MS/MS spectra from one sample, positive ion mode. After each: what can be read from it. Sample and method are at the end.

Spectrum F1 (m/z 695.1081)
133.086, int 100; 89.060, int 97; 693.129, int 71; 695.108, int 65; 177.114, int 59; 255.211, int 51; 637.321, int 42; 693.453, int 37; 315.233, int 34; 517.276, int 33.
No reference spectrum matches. Formula: undetermined. Fragments with one fitting formula: 89.060 C4H9O2+. Often a marker: 89.060 (polyethylene glycol unit); isomers are possible. RT 366 s.

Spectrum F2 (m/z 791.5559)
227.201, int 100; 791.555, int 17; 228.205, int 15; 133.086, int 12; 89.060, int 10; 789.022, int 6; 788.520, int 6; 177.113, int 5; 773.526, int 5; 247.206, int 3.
Tentatively CCCCCCCCCCCC(=O)OCCOCCOCCOCCOCCOCCOCCOCCOCCOCCOCCOCCOCCO or a related isomer (C38H76O15, [M+NH4]+). The selected precursor is its M+1 isotope peak. (p = 0.64). RT 373 s.

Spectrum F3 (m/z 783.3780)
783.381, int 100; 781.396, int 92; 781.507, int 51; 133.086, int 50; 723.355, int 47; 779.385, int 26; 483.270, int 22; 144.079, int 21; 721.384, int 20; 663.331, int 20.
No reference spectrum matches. Formula: undetermined. Precursor loses C2H4O2 to 723.355. RT 362 s.

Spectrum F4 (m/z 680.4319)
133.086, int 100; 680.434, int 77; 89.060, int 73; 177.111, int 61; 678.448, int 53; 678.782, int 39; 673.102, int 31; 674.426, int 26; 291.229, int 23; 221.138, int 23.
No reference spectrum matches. Formula: undetermined. Fragments with one fitting formula: 89.060 C4H9O2+. Often a marker: 89.060 (polyethylene glycol unit); isomers are possible. RT 366 s.

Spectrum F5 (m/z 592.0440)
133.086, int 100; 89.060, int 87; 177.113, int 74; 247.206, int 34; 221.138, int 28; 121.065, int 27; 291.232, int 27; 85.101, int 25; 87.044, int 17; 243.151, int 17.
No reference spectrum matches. Formula: undetermined. Fragments with one fitting formula: 121.065 C8H9O+, 89.060 C4H9O2+, 87.044 C4H7O2+, 85.101 C6H13+. Often a marker: 89.060 (polyethylene glycol unit); isomers are possible. RT 369 s.

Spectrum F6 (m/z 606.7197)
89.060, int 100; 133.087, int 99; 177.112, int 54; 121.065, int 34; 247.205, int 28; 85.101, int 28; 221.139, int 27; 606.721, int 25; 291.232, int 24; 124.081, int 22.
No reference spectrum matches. Formula: undetermined. Fragments with one fitting formula: 89.060 C4H9O2+, 85.101 C6H13+. Often a marker: 89.060 (polyethylene glycol unit); isomers are possible. RT 368 s.

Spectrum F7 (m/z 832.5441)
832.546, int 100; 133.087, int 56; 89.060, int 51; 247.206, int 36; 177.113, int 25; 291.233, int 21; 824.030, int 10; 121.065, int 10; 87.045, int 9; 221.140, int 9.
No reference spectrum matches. Formula: undetermined. Fragments with one fitting formula: 121.065 C8H9O+, 89.060 C4H9O2+, 87.045 C4H7O2+. Often a marker: 89.060 (polyethylene glycol unit); isomers are possible. RT 369 s.

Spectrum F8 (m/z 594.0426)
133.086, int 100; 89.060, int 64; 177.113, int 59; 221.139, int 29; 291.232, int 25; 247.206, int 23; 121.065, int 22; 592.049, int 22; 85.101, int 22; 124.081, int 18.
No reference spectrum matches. Formula: undetermined. Fragments with one fitting formula: 89.060 C4H9O2+, 85.101 C6H13+. Often a marker: 89.060 (polyethylene glycol unit); isomers are possible. RT 369 s.

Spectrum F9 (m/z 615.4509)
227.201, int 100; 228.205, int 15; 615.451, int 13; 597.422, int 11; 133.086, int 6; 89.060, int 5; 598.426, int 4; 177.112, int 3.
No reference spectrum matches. Formula: undetermined. Fragments with one fitting formula: 89.060 C4H9O2+. RT 376 s.

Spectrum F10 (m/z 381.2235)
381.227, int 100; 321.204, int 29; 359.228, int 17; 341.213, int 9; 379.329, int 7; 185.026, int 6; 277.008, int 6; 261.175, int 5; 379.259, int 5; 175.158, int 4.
Tentative composition C19H34NaO6+. A better scan would help confirm this. RT 363 s.

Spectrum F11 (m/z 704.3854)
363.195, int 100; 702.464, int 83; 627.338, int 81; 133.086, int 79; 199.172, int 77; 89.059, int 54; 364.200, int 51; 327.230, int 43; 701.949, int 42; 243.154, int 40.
Tentative composition C34H58NO14+. Another ion of the same compound would help confirm this. RT 361 s.

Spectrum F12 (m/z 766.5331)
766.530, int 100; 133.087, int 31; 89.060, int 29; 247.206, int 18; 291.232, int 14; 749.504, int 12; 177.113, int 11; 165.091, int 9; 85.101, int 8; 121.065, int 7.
Tentatively CCCCCCCCCc1ccc(OCCOCCOCCOCCOCCOCCOCCOCCOCCOCCOCCOCCO)cc1 or a related isomer (C39H72O13, [M+NH4]+). (p = 0.52). RT 380 s.
Fragment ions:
  85.101: C6H13+
  89.060: C4H9O2+
  121.065: C8H9O+
  165.091: C10H13O2+
  247.206: C17H27O+
  291.232: C19H31O2+
  749.504: C39H73O13+ (loss of NH3)
  766.530: C39H76NO13+ precursor
Chance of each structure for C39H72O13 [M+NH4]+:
  CCCCCCCCCc1ccc(OCCOCCOCCOCCOCCOCCOCCOCCOCCOCCOCCOCCO)cc1, p=33%
  CCCCCCC(C)(C)c1ccc(OCCOCCOCCOCCOCCOCCOCCOCCOCCOCCOCCOCCO)cc1, p=4%
  not listed, p=63%

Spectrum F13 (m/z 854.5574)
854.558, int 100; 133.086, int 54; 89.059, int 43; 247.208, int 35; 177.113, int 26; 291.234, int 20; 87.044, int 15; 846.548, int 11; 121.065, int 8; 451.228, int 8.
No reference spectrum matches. Formula: undetermined. Fragments with one fitting formula: 121.065 C8H9O+, 89.059 C4H9O2+, 87.044 C4H7O2+. Often a marker: 89.059 (polyethylene glycol unit); isomers are possible. RT 369 s.

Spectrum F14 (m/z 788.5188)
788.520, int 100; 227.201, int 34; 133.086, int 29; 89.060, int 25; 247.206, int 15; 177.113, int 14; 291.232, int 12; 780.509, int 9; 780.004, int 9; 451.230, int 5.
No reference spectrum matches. Formula: undetermined. Fragments with one fitting formula: 89.060 C4H9O2+. Often a marker: 89.060 (polyethylene glycol unit); isomers are possible. RT 371 s.

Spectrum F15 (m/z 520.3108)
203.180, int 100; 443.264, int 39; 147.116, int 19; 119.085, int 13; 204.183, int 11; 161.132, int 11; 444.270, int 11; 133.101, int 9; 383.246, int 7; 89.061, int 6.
Composition C25H46NO10+; not identified further. A better scan would help confirm this. (p = 0.92). RT 364 s.
Fragment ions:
  119.085: C9H11+
  147.116: C11H15+
  161.132: C12H17+
  203.180: C15H23+
  443.264: C23H39O8+ (loss of C2H7NO2)

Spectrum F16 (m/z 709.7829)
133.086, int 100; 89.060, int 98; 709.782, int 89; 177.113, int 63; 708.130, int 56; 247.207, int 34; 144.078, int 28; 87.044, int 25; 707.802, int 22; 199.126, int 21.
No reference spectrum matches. Formula: undetermined. Fragments with one fitting formula: 89.060 C4H9O2+, 87.044 C4H7O2+. Often a marker: 89.060 (polyethylene glycol unit); isomers are possible. RT 365 s.

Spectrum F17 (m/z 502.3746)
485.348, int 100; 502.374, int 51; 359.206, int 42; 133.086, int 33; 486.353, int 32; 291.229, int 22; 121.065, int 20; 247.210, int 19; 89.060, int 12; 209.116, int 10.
Likely formula C27H48O7 ([M+NH4]+, ion C27H52NO7+). Class: Benzene and substituted derivatives. (p = 0.86). RT 384 s.
Fragment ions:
  121.065: C8H9O+
  209.116: C12H17O3+
  359.206: C18H31O7+
  485.348: C27H49O7+ (loss of NH3)
  502.374: C27H52NO7+ precursor
Chance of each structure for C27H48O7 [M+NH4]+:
  CCCCCCC(C)(C)c1ccc(OCCOCCOCCOCCOCCOCCO)cc1, p=13%
  CCCCCCCCCc1ccc(OCCOCCOCCOCCOCCOCCO)cc1, p=12%
  not listed, p=75%

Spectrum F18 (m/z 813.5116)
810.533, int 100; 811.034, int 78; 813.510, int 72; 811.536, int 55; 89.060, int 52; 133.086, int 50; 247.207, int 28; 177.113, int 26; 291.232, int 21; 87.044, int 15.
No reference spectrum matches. Formula: undetermined. Fragments with one fitting formula: 89.060 C4H9O2+, 87.044 C4H7O2+. Often a marker: 89.060 (polyethylene glycol unit); isomers are possible. RT 370 s.

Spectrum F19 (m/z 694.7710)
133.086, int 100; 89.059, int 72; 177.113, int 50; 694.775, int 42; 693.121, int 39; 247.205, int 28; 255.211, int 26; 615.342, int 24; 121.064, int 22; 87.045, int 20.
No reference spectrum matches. Formula: undetermined. Fragments with one fitting formula: 89.059 C4H9O2+, 87.045 C4H7O2+. Often a marker: 89.059 (polyethylene glycol unit); isomers are possible. RT 367 s.

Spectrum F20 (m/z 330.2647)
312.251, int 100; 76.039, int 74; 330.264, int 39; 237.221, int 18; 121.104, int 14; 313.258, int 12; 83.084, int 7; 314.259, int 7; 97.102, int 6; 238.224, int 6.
Tentatively 3-hydroxyhexadecanoyl glycine, CCCCCCCCCCCCCC(O)CC(=O)NCC(=O)O or a related isomer (C18H35NO4, [M+H]+). A better scan would help confirm this. (p = 0.52). RT 362 s.
Fragment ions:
  76.039: C2H6NO2+
  237.221: C16H29O+ (loss of C2H7NO3)
  312.251: C18H34NO3+ (loss of H2O)
  330.264: C18H36NO4+ precursor
Chance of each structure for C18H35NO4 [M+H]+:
  3-hydroxyhexadecanoyl glycine, CCCCCCCCCCCCCC(O)CC(=O)NCC(=O)O, p=18%
  not listed, p=82%

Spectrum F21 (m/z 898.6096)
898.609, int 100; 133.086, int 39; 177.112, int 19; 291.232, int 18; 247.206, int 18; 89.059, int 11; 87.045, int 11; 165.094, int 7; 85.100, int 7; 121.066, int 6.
Tentatively CCCCCCCCCc1ccc(OCCOCCOCCOCCOCCOCCOCCOCCOCCOCCOCCOCCOCCOCCOCCO)cc1 or a related isomer (C45H84O16, [M+NH4]+). (p = 0.50). RT 380 s.
Fragment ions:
  89.059: C4H9O2+
  247.206: C17H27O+
  291.232: C19H31O2+
  898.609: C45H88NO16+ precursor
Chance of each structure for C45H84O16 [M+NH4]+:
  CCCCCCCCCc1ccc(OCCOCCOCCOCCOCCOCCOCCOCCOCCOCCOCCOCCOCCOCCOCCO)cc1, p=19%
  CCCCCCC(C)(C)c1ccc(OCCOCCOCCOCCOCCOCCOCCOCCOCCOCCOCCOCCOCCOCCOCCO)cc1, p=11%
  not listed, p=70%

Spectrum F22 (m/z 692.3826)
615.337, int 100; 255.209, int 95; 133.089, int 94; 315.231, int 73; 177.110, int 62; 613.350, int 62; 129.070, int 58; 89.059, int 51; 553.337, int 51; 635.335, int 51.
Tentative composition C33H58NO14+. A better scan would help confirm this. (p = 0.75). RT 357 s.
Fragment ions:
  89.059: C4H9O2+
  129.070: C10H9+
  255.209: C19H27+
  315.231: C21H31O2+
  553.337: C30H49O9+
  615.337: C31H51O12+ (loss of C2H7NO2)

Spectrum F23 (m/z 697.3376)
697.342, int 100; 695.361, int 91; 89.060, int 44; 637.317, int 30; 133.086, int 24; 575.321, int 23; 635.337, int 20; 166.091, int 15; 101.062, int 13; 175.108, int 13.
Tentative composition C33H54NaO14+. A better scan would help confirm this. RT 360 s.

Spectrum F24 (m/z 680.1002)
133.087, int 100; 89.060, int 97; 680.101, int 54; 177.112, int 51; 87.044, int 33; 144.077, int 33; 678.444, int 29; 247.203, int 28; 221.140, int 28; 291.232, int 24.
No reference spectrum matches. Formula: undetermined. Fragments with one fitting formula: 89.060 C4H9O2+, 87.044 C4H7O2+. Often a marker: 89.060 (polyethylene glycol unit); isomers are possible. RT 365 s.

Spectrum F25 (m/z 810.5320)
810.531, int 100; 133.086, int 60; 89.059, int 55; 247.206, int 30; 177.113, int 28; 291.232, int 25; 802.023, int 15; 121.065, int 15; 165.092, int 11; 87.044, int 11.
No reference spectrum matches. Formula: undetermined. Fragments with one fitting formula: 121.065 C8H9O+, 89.059 C4H9O2+, 87.044 C4H7O2+. Often a marker: 89.059 (polyethylene glycol unit); isomers are possible. RT 371 s.

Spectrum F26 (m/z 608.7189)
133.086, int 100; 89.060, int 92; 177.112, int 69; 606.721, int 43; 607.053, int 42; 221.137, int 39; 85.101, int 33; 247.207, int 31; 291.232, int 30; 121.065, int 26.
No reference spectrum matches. Formula: undetermined. Fragments with one fitting formula: 121.065 C8H9O+, 89.060 C4H9O2+, 85.101 C6H13+. Often a marker: 89.060 (polyethylene glycol unit); isomers are possible. RT 368 s.

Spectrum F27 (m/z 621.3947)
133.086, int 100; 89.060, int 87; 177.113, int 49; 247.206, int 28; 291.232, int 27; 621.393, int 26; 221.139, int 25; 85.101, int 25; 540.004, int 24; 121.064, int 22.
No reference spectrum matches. Formula: undetermined. Fragments with one fitting formula: 89.060 C4H9O2+, 85.101 C6H13+. Often a marker: 89.060 (polyethylene glycol unit); isomers are possible. RT 368 s.

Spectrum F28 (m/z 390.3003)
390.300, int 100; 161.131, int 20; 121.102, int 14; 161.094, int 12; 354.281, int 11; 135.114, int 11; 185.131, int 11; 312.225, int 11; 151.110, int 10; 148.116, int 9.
Tentative composition C24H40NO3+. RT 359 s.

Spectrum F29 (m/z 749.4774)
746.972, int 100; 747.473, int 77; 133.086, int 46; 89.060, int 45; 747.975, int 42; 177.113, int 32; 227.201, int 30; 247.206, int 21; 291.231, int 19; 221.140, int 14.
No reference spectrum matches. Formula: undetermined. Fragments with one fitting formula: 89.060 C4H9O2+. Often a marker: 89.060 (polyethylene glycol unit); isomers are possible. RT 371 s.

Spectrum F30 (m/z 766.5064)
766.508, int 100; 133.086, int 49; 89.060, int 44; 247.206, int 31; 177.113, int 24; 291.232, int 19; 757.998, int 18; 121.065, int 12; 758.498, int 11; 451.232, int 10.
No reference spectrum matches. Formula: undetermined. Fragments with one fitting formula: 121.065 C8H9O+, 89.060 C4H9O2+. Often a marker: 89.060 (polyethylene glycol unit); isomers are possible. RT 372 s.

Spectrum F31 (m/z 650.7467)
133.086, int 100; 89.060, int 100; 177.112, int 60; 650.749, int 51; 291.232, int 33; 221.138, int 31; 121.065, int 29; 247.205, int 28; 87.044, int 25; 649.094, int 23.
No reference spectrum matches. Formula: undetermined. Fragments with one fitting formula: 121.065 C8H9O+, 89.060 C4H9O2+, 87.044 C4H7O2+. Often a marker: 89.060 (polyethylene glycol unit); isomers are possible. RT 367 s.

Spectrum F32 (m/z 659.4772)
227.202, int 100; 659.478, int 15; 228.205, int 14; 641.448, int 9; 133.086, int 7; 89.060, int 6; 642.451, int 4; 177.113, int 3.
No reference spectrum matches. Formula: undetermined. Fragments with one fitting formula: 89.060 C4H9O2+. RT 374 s.

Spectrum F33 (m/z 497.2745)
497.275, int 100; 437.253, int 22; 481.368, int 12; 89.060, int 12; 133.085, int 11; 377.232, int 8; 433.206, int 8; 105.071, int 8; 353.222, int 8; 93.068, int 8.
Tentative composition C26H41O9+. A better scan would help confirm this. RT 360 s.

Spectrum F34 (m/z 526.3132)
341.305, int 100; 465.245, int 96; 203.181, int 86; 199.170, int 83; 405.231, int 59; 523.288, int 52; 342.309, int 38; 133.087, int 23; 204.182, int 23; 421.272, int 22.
Likely the lipid LPS 18:0 (C24H48NO9P, [M+H]+). RT 364 s.

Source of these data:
Organism: Homo sapiens
Instrument: maXis impact HD
Study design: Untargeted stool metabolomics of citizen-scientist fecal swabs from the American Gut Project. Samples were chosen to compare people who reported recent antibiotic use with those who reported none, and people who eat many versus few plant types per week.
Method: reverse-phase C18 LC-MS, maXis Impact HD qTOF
Extract: 90% ethanol-water
Material: stool (fecal swab)
Project: American Gut Phase 1 - Metabolomics
Keywords: human, stool, fecal, metabolome
